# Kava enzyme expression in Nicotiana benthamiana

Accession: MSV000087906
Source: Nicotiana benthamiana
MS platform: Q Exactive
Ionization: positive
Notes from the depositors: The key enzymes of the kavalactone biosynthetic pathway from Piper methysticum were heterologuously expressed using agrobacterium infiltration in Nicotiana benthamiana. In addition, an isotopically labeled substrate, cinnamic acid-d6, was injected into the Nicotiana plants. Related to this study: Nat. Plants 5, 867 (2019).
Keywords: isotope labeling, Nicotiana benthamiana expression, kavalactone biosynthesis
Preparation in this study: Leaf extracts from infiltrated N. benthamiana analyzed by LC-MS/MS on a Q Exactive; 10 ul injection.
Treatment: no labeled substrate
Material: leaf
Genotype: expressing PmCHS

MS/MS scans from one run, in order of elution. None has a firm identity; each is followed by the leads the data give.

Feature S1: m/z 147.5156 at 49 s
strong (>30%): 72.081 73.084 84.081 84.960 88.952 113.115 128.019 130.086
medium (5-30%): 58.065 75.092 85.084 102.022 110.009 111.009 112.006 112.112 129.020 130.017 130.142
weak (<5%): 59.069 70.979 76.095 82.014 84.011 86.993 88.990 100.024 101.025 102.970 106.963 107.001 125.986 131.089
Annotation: No confident match or formula.

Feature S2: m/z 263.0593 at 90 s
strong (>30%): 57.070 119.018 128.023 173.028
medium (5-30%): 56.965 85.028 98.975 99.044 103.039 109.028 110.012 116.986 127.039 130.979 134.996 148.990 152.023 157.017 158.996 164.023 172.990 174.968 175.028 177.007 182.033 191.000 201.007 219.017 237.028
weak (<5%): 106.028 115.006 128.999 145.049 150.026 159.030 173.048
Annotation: By mass alone: 127.039 C6H7O3+, 109.028 C6H5O2+, 103.039 C4H7O3+, 99.044 C5H7O2+, 85.028 C4H5O2+, 57.070 C4H9+.

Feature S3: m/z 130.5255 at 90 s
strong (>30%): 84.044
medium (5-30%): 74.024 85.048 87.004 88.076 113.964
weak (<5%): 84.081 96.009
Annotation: No confident match or formula.

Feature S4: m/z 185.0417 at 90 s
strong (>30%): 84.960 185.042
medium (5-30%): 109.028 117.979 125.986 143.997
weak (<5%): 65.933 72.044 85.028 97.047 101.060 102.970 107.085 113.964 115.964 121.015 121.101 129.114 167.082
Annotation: Composition C6H10NaO5+; not identified further. Another ion of the same compound would help confirm this.

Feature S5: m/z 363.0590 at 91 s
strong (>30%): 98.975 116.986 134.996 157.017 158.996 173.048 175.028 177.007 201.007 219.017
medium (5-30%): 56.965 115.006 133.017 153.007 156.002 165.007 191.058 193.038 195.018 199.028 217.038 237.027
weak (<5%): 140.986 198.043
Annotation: Probably not a sample metabolite as such: calcium adduct ion, CaC12H19O10+. Confidence 0.77.

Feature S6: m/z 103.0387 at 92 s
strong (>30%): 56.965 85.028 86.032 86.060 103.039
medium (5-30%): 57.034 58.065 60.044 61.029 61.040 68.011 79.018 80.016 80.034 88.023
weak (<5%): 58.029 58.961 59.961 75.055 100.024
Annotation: Ion formula probably C4H7O3+. The call may need more than this one scan. Much of the strong signal is not assigned to this ion.

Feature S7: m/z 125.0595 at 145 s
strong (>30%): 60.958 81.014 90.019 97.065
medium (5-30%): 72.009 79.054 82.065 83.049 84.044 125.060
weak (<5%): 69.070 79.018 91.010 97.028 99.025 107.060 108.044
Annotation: Ion formula probably C7H9O2+.

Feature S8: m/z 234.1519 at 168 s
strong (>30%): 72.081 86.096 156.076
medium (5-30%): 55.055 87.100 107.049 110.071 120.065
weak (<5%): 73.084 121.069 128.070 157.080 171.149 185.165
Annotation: By mass alone: 86.096 C5H12N+, 72.081 C4H10N+, 55.055 C4H7+. Possible markers: 86.096 (leucine or isoleucine immonium).

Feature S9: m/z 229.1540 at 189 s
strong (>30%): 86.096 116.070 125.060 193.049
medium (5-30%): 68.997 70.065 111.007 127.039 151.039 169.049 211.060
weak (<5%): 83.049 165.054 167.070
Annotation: Ion formula probably C11H21N2O3+. Confidence 0.55.
Peak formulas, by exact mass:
- 127.039 C6H7O3+
- 125.060 C7H9O2+
- 116.070 C5H10NO2+
- 111.007 C5H3O3+
- 86.096 C5H12N+
- 70.065 C4H8N+
- 68.997 C3HO2+

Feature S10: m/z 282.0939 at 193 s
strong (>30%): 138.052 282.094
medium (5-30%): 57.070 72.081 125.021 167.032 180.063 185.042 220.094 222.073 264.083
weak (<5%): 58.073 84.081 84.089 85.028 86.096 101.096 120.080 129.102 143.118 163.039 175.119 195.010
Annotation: Likely formula C11H17NO6 ([M+Na]+, ion C11H17NNaO6+). Another ion of the same compound would help confirm this. Confidence 0.86.
Peak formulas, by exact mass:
- 282.094 C11H17NNaO6+ (precursor)
- 264.083 C11H15NNaO5+
- 222.073 C9H13NNaO4+
- 220.094 C10H15NNaO3+
- 185.042 C6H10NaO5+
- 180.063 C7H11NNaO3+
- 167.032 C6H8NaO4+
- 138.052 C5H9NNaO2+
- 125.021 C4H6NaO3+
- 120.080 C8H10N+
- 72.081 C4H10N+
- 57.070 C4H9+

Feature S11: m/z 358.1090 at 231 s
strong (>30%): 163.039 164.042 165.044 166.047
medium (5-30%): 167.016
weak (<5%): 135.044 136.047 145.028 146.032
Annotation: Unknown.

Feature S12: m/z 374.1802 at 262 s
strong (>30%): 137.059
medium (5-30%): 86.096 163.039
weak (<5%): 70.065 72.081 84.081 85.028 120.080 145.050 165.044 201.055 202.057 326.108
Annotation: [M+NH4]+ of C17H24O8; a weak lead is Zingerone I(2)-glucopyranoside, COc1cc(CCC(C)=O)ccc1OC1OC(CO)C(O)C(O)C1O or something close to it. Likely class: Organooxygen compounds. Confidence 0.63.
Possible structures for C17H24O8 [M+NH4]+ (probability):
- Zingerone I(2)-glucopyranoside, COc1cc(CCC(C)=O)ccc1OC1OC(CO)C(O)C(O)C1O 63%
- none of these 37%
Peak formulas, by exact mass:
- 163.039 C9H7O3+
- 137.059 C8H9O2+

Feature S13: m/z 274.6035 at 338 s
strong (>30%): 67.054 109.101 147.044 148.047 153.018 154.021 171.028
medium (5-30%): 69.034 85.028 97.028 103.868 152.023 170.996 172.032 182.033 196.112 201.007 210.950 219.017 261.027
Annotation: By mass alone: 69.034 C4H5O+, 67.054 C5H7+.

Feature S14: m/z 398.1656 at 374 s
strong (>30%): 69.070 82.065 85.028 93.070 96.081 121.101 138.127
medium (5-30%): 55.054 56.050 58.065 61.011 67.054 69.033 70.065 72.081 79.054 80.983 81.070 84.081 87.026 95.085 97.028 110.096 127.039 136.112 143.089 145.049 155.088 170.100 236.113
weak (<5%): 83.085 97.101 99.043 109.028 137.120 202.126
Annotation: [M+H]+ of C16H31NO6S2; a weak lead is 8-methylthiooctylglucosinolate, CSCCCCCCCCC(=NO)SC1OC(CO)C(O)C(O)C1O or something close to it. Confidence 0.63.
Possible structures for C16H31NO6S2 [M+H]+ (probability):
- 8-methylthiooctylglucosinolate, CSCCCCCCCCC(=NO)SC1OC(CO)C(O)C(O)C1O 32%
- none of these 68%
Peak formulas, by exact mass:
- 236.113 C10H22NOS2+
- 170.100 C9H16NS+
- 155.088 C9H15S+
- 145.049 C6H9O4+
- 143.089 C8H15S+
- 138.127 C9H16N+
- 136.112 C9H14N+
- 127.039 C6H7O3+
- 121.101 C9H13+
- 110.096 C7H12N+
- 97.028 C5H5O2+
- 96.081 C6H10N+
- 95.085 C7H11+
- 93.070 C7H9+
- 87.026 C4H7S+
- 85.028 C4H5O2+
- 84.081 C5H10N+
- 82.065 C5H8N+
- 81.070 C6H9+
- 79.054 C6H7+
- 72.081 C4H10N+
- 70.065 C4H8N+
- 69.070 C5H9+
- 69.033 C4H5O+
- 67.054 C5H7+
- 61.011 C2H5S+
- 58.065 C3H8N+
- 56.050 C3H6N+
- 55.054 C4H7+

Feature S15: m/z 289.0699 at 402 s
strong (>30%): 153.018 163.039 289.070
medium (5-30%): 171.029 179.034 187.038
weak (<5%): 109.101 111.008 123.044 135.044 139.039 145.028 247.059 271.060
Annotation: [M+H]+ of C15H12O6; probably Eriodictyol, O=C1CC(c2ccc(O)c(O)c2)Oc2cc(O)cc(O)c21 or a near isomer. Confidence 0.89.
Possible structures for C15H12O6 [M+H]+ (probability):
- Eriodictyol, O=C1CC(c2ccc(O)c(O)c2)Oc2cc(O)cc(O)c21 24%
- 2',3,4,4',6'-pentahydroxychalcone, O=C(C=Cc1ccc(O)c(O)c1)c1c(O)cc(O)cc1O 22%
- none of these 54%
Peak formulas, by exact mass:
- 289.070 C15H13O6+ (precursor)
- 187.038 C11H7O3+
- 179.034 C9H7O4+
- 171.029 C7H7O5+
- 163.039 C9H7O3+
- 153.018 C7H5O4+

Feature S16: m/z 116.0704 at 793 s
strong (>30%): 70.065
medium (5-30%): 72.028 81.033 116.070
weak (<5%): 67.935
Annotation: Likely Proline, O=C(O)C1CCCN1 (C5H9NO2, [M+H]+). Confidence 0.88.
Possible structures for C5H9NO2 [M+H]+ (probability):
- Proline, O=C(O)C1CCCN1 88%
- none of these 12%
Peak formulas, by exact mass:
- 116.070 C5H10NO2+ (precursor)
- 81.033 C5H5O+
- 70.065 C4H8N+ pyrrolinium (proline/pyrrolidine immonium)
